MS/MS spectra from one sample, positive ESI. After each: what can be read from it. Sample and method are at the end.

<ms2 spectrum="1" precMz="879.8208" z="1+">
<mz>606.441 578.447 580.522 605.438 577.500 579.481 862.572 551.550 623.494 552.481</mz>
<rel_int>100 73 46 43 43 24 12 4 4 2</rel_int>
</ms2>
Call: Best ion formula, uncertain: C55H108NO6+. What was isolated is the M+1 isotope of that ion. Elutes at 26.9 min.

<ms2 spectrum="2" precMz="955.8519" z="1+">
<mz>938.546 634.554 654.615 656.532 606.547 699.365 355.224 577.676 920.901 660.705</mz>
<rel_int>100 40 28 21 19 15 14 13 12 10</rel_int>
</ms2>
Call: Best ion formula, uncertain: C61H112NO6+. What was isolated is the M+1 isotope of that ion. Elutes at 26.7 min.

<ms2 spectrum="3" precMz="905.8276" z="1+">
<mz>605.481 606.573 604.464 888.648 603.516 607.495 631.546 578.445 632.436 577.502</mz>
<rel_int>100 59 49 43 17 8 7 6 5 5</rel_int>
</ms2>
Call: Best ion formula, uncertain: C57H110NO6+. What was isolated is the M+1 isotope of that ion. Elutes at 26.0 min.

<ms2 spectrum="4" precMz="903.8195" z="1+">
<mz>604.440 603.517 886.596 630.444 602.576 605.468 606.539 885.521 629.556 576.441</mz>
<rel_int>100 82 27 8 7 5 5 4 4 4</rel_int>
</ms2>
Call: Best ion formula, uncertain: C57H108NO6+. What was isolated is the M+1 isotope of that ion. Elutes at 26.0 min.

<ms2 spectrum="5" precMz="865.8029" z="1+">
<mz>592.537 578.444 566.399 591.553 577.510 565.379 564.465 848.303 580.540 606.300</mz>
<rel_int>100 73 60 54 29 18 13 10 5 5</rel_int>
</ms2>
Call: Best ion formula, uncertain: C53H105N2O6+. Another ion of the same compound would help confirm this. Estimated probability 0.50. Elutes at 26.6 min.
Assigned peaks: m/z 577.510 C32H69N2O6+

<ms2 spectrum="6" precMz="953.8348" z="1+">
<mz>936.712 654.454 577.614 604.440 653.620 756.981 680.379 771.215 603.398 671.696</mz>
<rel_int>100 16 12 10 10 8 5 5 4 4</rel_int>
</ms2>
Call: Best ion formula, uncertain: C61H110NO6+. What was isolated is the M+1 isotope of that ion. Elutes at 25.4 min.

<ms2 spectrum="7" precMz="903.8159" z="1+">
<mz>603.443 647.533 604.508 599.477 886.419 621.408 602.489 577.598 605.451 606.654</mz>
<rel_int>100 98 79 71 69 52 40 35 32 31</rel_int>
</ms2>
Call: Best ion formula, uncertain: C57H108NO6+. What was isolated is the M+1 isotope of that ion. Elutes at 24.9 min.

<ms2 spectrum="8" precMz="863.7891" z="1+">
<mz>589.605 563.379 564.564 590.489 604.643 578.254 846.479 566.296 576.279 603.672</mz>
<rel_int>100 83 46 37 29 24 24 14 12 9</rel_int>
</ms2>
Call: Best ion formula, uncertain: C54H104NO6+. What was isolated is the M+1 isotope of that ion. Elutes at 25.4 min.

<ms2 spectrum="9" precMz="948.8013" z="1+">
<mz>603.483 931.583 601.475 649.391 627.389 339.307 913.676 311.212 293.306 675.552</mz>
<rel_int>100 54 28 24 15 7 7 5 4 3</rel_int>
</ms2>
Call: Best ion formula, uncertain: C61H106NO6+. Estimated probability 0.74. Elutes at 24.1 min.
Assigned peaks: m/z 339.307 C25H39+ | m/z 603.483 C41H63O3+

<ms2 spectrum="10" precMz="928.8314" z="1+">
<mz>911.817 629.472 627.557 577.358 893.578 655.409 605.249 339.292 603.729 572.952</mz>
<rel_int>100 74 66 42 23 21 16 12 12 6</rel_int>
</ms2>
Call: Best ion formula, uncertain: C59H110NO6+. Elutes at 26.5 min.

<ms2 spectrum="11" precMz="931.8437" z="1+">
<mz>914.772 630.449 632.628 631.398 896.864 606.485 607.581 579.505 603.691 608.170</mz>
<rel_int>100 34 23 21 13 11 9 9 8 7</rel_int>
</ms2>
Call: Best ion formula, uncertain: C58H111N2O6+. Another ion of the same compound would help confirm this. Some main peaks are unassigned, so the spectrum may be mixed. Elutes at 26.5 min.

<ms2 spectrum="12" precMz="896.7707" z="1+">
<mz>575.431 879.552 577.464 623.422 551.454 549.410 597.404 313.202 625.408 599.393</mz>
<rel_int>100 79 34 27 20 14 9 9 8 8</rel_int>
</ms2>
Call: Best ion formula, uncertain: C57H102NO6+. Elutes at 23.8 min.

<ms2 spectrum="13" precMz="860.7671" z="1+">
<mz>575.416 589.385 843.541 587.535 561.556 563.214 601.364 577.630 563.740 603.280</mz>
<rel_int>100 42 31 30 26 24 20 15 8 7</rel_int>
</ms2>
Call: Best ion formula, uncertain: C54H102NO6+. This scan alone may not settle the call. Some main peaks are unassigned, so the spectrum may be mixed. Elutes at 24.3 min.

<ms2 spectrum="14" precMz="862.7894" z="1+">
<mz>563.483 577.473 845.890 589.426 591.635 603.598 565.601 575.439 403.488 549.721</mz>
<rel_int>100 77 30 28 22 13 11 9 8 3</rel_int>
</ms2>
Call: Best ion formula, uncertain: C54H104NO6+. This scan alone may not settle the call. Some main peaks are unassigned, so the spectrum may be mixed. Elutes at 25.3 min.

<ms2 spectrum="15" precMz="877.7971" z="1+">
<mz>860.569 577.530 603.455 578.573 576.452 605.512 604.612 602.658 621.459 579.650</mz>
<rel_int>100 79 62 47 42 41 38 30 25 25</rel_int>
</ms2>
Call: Best ion formula, uncertain: C55H106NO6+. What was isolated is the M+1 isotope of that ion. Elutes at 24.8 min.

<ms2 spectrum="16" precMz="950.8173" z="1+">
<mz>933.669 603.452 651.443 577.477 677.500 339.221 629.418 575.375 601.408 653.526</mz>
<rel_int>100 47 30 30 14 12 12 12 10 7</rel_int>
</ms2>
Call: Best ion formula, uncertain: C61H108NO6+. Some main peaks are unassigned, so the spectrum may be mixed. Elutes at 24.7 min.

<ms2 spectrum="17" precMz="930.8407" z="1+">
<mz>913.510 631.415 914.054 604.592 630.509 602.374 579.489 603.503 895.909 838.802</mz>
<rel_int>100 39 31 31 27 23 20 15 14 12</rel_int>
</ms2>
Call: Best ion formula, uncertain: C59H112NO6+. This scan alone may not settle the call. Some main peaks are unassigned, so the spectrum may be mixed. Elutes at 26.3 min.

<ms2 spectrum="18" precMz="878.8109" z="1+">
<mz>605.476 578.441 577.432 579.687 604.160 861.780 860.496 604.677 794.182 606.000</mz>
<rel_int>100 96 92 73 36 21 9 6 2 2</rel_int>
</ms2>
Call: Best ion formula, uncertain: C55H108NO6+. This scan alone may not settle the call. Some main peaks are unassigned, so the spectrum may be mixed. Elutes at 26.7 min.

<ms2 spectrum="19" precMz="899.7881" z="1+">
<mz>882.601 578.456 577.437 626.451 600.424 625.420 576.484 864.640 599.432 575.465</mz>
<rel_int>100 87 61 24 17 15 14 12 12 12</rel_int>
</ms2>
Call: Best ion formula, uncertain: C57H104NO6+. What was isolated is the M+1 isotope of that ion. Elutes at 24.5 min.

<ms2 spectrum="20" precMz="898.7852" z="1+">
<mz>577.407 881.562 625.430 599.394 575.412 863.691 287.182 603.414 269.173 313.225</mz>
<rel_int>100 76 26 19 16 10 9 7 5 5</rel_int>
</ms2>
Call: Best ion formula, uncertain: C57H104NO6+. This scan alone may not settle the call. Some main peaks are unassigned, so the spectrum may be mixed. Elutes at 24.5 min.

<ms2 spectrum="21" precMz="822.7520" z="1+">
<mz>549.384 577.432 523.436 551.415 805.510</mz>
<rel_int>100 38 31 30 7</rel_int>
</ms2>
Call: Best ion formula, uncertain: C51H100NO6+. This scan alone may not settle the call. Some main peaks are unassigned, so the spectrum may be mixed. Elutes at 25.0 min.

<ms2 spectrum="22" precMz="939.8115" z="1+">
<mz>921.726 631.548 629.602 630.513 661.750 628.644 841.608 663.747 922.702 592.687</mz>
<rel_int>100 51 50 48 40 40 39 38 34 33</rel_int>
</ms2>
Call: Best ion formula, uncertain: C59H107N2O6+. Another ion of the same compound would help confirm this. Estimated probability 0.53. Elutes at 24.1 min.
Assigned peaks: m/z 628.644 C43H82NO+ | m/z 630.513 C39H68NO5+ | m/z 663.747 C45H95N2+

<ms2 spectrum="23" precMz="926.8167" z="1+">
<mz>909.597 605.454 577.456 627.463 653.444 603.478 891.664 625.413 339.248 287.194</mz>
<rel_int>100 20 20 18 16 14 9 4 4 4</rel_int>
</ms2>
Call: Best ion formula, uncertain: C59H108NO6+. This scan alone may not settle the call. Some main peaks are unassigned, so the spectrum may be mixed. Elutes at 25.6 min.

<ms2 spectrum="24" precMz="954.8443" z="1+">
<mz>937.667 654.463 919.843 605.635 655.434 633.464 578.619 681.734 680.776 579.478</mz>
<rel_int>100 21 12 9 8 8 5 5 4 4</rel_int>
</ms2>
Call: Best ion formula, uncertain: C61H110NO6+. What was isolated is the M+2 isotope of that ion. Elutes at 25.5 min.

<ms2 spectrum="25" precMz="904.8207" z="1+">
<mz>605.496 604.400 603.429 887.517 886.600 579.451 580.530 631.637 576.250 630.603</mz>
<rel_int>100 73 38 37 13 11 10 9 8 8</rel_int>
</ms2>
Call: Best ion formula, uncertain: C57H108NO6+. What was isolated is the M+2 isotope of that ion. Elutes at 25.7 min.

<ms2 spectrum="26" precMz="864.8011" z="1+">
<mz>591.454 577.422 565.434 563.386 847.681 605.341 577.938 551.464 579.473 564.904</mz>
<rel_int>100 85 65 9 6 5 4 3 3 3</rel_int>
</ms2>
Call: Best ion formula, uncertain: C54H106NO6+. This scan alone may not settle the call. Some main peaks are unassigned, so the spectrum may be mixed. Elutes at 26.6 min.

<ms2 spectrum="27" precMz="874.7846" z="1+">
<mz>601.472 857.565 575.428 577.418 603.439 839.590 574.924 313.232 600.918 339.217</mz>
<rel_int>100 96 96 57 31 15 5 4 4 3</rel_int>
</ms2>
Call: Best ion formula, uncertain: C55H104NO6+. Some main peaks are unassigned, so the spectrum may be mixed. Elutes at 25.1 min.

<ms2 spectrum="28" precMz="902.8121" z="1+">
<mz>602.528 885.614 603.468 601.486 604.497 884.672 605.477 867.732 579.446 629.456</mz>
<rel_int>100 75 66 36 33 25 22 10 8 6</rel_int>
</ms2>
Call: Best ion formula, uncertain: C57H108NO6+. This scan alone may not settle the call. Some main peaks are unassigned, so the spectrum may be mixed. Elutes at 24.8 min.

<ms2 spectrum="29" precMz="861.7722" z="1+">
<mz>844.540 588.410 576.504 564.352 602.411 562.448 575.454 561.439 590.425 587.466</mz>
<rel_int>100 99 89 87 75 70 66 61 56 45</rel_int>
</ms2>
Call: Best ion formula, uncertain: C54H102NO6+. What was isolated is the M+1 isotope of that ion. Elutes at 24.5 min.

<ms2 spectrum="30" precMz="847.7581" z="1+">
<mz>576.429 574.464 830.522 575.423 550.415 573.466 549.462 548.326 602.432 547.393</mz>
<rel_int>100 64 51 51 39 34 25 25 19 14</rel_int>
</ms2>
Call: Best ion formula, uncertain: C53H100NO6+. What was isolated is the M+1 isotope of that ion. Elutes at 23.7 min.

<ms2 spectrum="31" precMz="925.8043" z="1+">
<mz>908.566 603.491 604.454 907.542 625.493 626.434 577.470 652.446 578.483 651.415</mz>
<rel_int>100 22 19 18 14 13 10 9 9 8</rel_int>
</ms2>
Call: Best ion formula, uncertain: C59H106NO6+. What was isolated is the M+1 isotope of that ion. Elutes at 24.5 min.

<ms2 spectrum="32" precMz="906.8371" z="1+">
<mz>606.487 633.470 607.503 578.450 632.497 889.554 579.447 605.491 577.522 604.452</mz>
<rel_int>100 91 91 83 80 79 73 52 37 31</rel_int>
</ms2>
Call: Best ion formula, uncertain: C57H110NO6+. What was isolated is the M+2 isotope of that ion. Elutes at 26.8 min.

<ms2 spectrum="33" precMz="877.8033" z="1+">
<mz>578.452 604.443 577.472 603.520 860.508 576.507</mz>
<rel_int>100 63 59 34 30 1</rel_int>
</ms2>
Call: Best ion formula, uncertain: C55H106NO6+. What was isolated is the M+1 isotope of that ion. Estimated probability 0.53. Elutes at 25.9 min.

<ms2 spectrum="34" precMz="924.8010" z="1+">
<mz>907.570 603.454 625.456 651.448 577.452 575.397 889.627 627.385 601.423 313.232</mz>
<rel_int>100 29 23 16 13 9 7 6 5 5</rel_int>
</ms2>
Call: Best ion formula, uncertain: C59H106NO6+. Some main peaks are unassigned, so the spectrum may be mixed. Elutes at 24.4 min.

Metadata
Organism or sample type: Mus musculus
MS platform: LTQ-FT Thermo Scientific
Sample: genotype: wild type; material: hepatocyte lipid droplets; method: TG positive mode LC-MS, LTQ ion trap; treatment: fed high-fat diet
Title: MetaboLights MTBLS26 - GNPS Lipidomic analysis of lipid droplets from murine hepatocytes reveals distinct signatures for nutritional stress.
